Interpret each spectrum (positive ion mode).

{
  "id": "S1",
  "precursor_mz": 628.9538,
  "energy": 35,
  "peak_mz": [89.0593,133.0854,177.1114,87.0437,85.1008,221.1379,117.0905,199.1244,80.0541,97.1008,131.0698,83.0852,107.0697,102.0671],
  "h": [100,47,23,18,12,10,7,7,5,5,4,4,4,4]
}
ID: Formula: undetermined. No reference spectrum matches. It comes off at 2.0 min.

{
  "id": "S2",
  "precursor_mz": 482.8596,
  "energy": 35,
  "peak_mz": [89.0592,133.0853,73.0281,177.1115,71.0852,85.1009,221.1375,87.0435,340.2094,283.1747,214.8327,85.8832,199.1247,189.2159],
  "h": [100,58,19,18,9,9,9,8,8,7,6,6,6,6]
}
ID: Formula: undetermined. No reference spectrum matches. The spectrum may be mixed. It comes off at 1.9 min.

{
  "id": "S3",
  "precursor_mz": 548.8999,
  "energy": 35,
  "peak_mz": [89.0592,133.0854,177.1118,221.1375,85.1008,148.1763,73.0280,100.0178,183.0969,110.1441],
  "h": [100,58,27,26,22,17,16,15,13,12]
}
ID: Formula: undetermined. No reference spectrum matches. The spectrum may be mixed. It comes off at 2.0 min.

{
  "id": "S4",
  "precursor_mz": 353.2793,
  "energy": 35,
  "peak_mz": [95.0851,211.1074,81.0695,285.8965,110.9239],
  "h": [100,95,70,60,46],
  "annotation": ["C7H11+","C10H15N2O3+","C6H9+","",""]
}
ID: Best ion formula, uncertain: C20H37N2O3+. This scan alone may not settle the call. Confidence 0.84. It comes off at 1.8 min.

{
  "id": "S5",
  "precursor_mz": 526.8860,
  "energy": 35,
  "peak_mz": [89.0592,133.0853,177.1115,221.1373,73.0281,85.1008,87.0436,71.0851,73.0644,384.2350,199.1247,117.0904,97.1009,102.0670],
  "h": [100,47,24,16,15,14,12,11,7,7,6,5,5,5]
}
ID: Formula: undetermined. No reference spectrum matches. It comes off at 1.9 min.

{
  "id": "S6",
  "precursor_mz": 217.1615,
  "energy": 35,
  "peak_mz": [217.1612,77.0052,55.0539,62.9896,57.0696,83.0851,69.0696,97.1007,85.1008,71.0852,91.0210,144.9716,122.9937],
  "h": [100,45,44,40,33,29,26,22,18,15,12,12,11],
  "annotation": ["precursor","C2H5OS+","C4H7+","CH3OS+","C4H9+","C6H11+","C5H9+","C7H13+","C6H13+","C5H11+","C3H7OS+","",""]
}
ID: Ion C12H25OS+, likely [M+H]+ of C12H24OS; structure open. Confidence 0.90. It comes off at 1.9 min.
Ranked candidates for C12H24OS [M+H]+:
  CCCCCCCCCCCC=S=O (in silico): 0.10
  none of these: 0.90

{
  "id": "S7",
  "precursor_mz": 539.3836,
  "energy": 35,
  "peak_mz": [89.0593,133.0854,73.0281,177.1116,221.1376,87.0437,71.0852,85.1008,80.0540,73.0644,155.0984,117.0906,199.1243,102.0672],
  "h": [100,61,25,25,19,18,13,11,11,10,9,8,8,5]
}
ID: Formula: undetermined. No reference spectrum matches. It comes off at 1.9 min.

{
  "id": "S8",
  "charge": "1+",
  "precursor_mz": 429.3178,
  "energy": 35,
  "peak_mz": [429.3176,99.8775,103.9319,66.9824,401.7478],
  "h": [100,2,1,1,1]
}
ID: Best ion formula, uncertain: C22H46NaO6+. This ion alone may not settle the call. It comes off at 1.8 min.

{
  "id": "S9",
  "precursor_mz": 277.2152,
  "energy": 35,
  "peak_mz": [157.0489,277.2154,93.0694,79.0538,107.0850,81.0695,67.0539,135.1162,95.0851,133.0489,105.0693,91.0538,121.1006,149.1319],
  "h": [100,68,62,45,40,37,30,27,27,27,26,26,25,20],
  "annotation": ["","precursor","C7H9+","C6H7+","C8H11+","C6H9+","C5H7+","C10H15+","C7H11+","","C8H9+","C7H7+","C9H13+","C11H17+"]
}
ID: Composition C18H29O2+; not identified further. Confidence 1.00. It comes off at 1.8 min.

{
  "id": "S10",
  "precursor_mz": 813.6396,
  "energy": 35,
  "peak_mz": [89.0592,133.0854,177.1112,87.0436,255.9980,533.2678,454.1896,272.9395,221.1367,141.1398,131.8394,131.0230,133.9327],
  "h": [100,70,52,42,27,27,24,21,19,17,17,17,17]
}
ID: Formula: undetermined. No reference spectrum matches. The spectrum may be mixed. It comes off at 1.8 min.

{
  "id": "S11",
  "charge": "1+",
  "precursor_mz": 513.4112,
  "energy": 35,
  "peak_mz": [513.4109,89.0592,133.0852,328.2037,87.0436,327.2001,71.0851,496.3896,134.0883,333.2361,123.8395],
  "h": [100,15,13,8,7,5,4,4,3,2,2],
  "annotation": ["precursor","C4H9O2+","C6H13O3+","","C4H7O2+","C14H31O8+","C5H11+","","","",""]
}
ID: Best ion formula, uncertain: C25H57N2O8+. This ion alone may not settle the call. Confidence 0.66. It comes off at 1.8 min.

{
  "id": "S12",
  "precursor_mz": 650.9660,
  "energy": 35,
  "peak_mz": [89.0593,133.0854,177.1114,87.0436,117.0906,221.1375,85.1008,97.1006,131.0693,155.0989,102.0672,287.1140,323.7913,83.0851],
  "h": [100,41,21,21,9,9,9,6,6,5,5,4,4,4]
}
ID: Reads as multiply charged ion. This ion alone may not settle the call. Confidence 0.90. The spectrum may be mixed. It comes off at 2.0 min.

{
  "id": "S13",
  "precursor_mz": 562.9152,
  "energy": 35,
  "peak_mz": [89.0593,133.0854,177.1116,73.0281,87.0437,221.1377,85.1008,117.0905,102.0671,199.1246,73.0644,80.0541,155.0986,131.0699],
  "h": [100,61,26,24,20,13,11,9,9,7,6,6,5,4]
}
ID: Formula: undetermined. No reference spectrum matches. The spectrum may be mixed. It comes off at 1.9 min.

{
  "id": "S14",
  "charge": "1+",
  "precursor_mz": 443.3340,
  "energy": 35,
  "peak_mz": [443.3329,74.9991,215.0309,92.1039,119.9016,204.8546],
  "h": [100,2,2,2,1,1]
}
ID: Composition C23H48NaO6+; not identified further. This ion alone may not settle the call. It comes off at 1.8 min.

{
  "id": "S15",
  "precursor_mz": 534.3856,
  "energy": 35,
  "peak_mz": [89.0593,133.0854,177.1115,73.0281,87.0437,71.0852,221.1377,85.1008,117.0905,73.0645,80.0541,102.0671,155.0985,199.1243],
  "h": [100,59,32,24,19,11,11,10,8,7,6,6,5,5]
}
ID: Formula: undetermined. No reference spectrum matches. The spectrum may be mixed. It comes off at 1.9 min.

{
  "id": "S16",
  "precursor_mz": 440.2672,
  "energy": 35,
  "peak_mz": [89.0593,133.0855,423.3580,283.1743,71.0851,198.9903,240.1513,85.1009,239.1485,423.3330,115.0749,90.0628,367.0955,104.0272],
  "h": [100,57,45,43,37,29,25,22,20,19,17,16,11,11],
  "annotation": ["C4H9O2+","C6H13O3+","","C12H27O7+","C5H11+","C4H7O7S+","","C6H13+","C10H23O6+","","C6H11O2+","","",""]
}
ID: [M+NH4]+ of C20H38O7S; best candidate, uncertain: Docusate, CCCCC(CC)COC(=O)CC(C(=O)OCC(CC)CCCC)S(=O)(=O)O. Class: Fatty Acyls. This scan alone may not settle the call. Confidence 0.51. The spectrum may be mixed. It comes off at 1.8 min.
Ranked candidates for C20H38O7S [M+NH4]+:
  Docusate, CCCCC(CC)COC(=O)CC(C(=O)OCC(CC)CCCC)S(=O)(=O)O: 0.51
  1,4-dioctoxy-1,4-dioxobutane-2-sulfonic acid, CCCCCCCCOC(=O)CC(C(=O)OCCCCCCCC)S(=O)(=O)O: 0.09
  1,4-di(octan-3-yloxy)-1,4-dioxobutane-2-sulfonic acid, CCCCCC(CC)OC(=O)CC(C(=O)OC(CC)CCCCC)S(=O)(=O)O: 0.08
  1,4-di(octan-2-yloxy)-1,4-dioxobutane-2-sulfonic acid, CCCCCCC(C)OC(=O)CC(C(=O)OC(C)CCCCCC)S(=O)(=O)O: 0.04
  4-hexadecoxy-4-oxo-2-sulfobutanoic acid, CCCCCCCCCCCCCCCCOC(=O)CC(C(=O)O)S(=O)(=O)O: 0.03
  none of these: 0.25

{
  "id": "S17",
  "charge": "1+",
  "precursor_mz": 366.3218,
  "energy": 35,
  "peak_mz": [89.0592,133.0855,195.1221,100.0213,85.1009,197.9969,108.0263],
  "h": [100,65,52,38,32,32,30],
  "annotation": ["","","C8H19O5+","","C6H13+","",""]
}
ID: [M+NH4]+ of C19H40O5; a weak lead is 2-[2-[2-(2-undecoxyethoxy)ethoxy]ethoxy]ethanol, CCCCCCCCCCCOCCOCCOCCOCCO or something close to it. Class: Organooxygen compounds. Confidence 0.63. It comes off at 1.8 min.
Ranked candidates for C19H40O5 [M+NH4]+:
  2-[2-[2-(2-undecoxyethoxy)ethoxy]ethoxy]ethanol, CCCCCCCCCCCOCCOCCOCCOCCO: 0.63
  none of these: 0.37

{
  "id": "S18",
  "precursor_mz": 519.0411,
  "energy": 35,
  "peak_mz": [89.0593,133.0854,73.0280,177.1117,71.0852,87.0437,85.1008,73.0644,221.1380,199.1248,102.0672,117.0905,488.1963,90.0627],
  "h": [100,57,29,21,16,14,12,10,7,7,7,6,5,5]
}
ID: Formula: undetermined. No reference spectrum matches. The spectrum may be mixed. It comes off at 1.9 min.

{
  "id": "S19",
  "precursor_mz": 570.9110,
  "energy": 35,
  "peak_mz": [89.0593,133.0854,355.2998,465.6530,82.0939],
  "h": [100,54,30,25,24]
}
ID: Formula: undetermined. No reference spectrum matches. The spectrum may be mixed. It comes off at 2.0 min.

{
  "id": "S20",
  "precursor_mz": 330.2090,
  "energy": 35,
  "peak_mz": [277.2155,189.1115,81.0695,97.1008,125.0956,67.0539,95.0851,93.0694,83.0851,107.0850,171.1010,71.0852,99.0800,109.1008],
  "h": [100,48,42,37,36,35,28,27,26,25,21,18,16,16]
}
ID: Formula: undetermined. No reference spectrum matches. The spectrum may be mixed. It comes off at 1.9 min.

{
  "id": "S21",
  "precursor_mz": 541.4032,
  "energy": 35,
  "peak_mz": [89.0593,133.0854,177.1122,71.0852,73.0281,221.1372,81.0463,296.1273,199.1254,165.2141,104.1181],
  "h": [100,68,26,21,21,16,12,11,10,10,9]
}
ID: Formula: undetermined. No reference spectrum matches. It comes off at 2.0 min.

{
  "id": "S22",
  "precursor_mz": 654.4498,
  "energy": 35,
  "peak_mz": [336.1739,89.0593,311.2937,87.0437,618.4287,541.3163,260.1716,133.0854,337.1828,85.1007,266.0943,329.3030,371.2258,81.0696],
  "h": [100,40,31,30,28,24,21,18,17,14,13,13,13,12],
  "annotation": ["C25H22N+","","C20H39O2+","C4H7O2+","C43H56NO2+ (loss of 2 H2O)","C35H43NO4+•","","","","C6H13+","C20H12N+","C20H41O3+","","C6H9+"]
}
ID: Best ion formula, uncertain: C43H60NO4+. This spectrum alone may not be enough to confirm it. Confidence 0.61. The spectrum may be mixed. It comes off at 1.8 min.

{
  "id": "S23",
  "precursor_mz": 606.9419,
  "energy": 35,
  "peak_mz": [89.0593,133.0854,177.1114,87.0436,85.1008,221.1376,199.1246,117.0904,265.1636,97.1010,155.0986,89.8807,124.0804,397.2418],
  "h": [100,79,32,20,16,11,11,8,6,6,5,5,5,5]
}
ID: Formula: undetermined. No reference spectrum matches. The spectrum may be mixed. It comes off at 2.0 min.

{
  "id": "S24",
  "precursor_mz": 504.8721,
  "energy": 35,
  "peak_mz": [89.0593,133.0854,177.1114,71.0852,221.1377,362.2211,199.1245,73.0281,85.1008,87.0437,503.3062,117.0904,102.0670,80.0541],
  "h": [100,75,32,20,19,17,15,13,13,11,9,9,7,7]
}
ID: Formula: undetermined. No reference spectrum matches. It comes off at 1.9 min.

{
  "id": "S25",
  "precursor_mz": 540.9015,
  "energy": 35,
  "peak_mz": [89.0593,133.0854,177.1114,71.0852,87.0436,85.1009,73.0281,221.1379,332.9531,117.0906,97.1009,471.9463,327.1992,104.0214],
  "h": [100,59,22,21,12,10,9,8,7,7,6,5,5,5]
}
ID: Reads as multiply charged ion. This ion alone may not settle the call. Confidence 0.90. It comes off at 1.9 min.

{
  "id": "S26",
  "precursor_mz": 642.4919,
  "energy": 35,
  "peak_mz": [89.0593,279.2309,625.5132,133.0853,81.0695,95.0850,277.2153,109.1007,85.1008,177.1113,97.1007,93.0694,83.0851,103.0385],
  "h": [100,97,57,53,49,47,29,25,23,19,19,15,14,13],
  "annotation": ["","C18H31O2+","","","C6H9+","C7H11+","C18H29O2+","C8H13+","C6H13+","","C7H13+","C7H9+","C6H11+","C4H7O3+"]
}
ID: Best ion formula, uncertain: C36H68NO8+. This scan alone may not settle the call. Confidence 0.88. The spectrum may be mixed. It comes off at 1.8 min.

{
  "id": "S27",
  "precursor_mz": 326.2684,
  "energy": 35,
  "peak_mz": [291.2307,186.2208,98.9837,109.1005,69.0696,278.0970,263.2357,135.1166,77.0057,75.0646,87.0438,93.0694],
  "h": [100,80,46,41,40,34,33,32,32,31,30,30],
  "annotation": ["C19H31O2+ (loss of H2O + NH3)","C12H28N+","","C8H13+","C5H9+","","C18H31O+ (loss of CH5NO2)","C10H15+","","","C4H7O2+","C7H9+"]
}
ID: Best ion formula, uncertain: C19H36NO3+. Confidence 0.89. It comes off at 1.9 min.

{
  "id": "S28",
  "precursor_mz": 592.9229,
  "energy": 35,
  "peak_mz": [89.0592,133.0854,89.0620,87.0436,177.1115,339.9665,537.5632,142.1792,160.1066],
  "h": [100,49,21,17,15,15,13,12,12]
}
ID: Formula: undetermined. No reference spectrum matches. The spectrum may be mixed. It comes off at 2.0 min.

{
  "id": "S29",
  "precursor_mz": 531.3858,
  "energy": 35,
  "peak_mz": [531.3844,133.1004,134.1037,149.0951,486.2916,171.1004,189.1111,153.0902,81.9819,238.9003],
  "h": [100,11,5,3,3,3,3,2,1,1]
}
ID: Formula: undetermined. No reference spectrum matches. The spectrum may be mixed. It comes off at 1.8 min.

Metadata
Organism or sample type: Homo sapiens
MS platform: Obitrap ID-X Tribrid
Sample metadata: decomposition stage: Fresh; clinical group: deceased body donor; time: 2-10 days (fresh, pre-placement); material: tibial bone; method: HILIC, positive ESI, metabolomics
Dataset: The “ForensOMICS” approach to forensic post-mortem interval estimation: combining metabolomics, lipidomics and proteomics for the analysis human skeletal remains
